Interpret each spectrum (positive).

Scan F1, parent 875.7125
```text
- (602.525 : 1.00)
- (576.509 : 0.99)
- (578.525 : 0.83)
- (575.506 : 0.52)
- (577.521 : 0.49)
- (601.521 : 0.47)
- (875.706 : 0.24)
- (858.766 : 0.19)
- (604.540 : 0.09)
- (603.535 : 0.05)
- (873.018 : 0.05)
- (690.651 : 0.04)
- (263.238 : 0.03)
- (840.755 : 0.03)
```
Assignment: Ion formula probably C55H96NaO6+. Observed at 12.1 min.

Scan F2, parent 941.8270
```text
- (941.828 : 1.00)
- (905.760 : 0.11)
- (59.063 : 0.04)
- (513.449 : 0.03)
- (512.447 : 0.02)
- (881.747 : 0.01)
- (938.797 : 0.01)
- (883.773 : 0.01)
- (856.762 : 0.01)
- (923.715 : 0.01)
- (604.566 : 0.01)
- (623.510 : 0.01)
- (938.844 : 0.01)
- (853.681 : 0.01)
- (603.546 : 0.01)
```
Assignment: Ion formula probably C59H109N2O6+. Another ion of the same compound would help confirm this. Observed at 11.8 min.

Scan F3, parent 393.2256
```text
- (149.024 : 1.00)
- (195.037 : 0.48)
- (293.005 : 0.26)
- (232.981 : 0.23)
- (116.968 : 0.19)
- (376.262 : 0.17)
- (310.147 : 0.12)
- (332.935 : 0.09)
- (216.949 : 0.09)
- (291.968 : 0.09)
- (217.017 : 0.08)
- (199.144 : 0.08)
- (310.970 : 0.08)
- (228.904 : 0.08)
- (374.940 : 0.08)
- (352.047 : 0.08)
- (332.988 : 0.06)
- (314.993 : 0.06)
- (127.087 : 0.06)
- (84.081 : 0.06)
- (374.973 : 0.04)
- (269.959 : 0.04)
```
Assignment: Small ions: 127.087 C6H11N2O+, 84.081 C5H10N+. Formula: undetermined. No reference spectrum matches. Observed at 13.4 min.

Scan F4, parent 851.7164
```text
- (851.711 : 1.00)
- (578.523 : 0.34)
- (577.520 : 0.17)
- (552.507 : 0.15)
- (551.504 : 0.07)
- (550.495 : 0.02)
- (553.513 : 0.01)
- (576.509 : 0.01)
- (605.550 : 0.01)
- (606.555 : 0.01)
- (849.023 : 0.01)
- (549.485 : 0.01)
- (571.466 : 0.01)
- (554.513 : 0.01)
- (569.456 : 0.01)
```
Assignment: Ion formula probably C53H96NaO6+. Observed at 11.8 min.

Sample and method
Species named by the depositors: Homo sapiens/Rattus norvegicus
This injection: method: QTOF positive mode
Study: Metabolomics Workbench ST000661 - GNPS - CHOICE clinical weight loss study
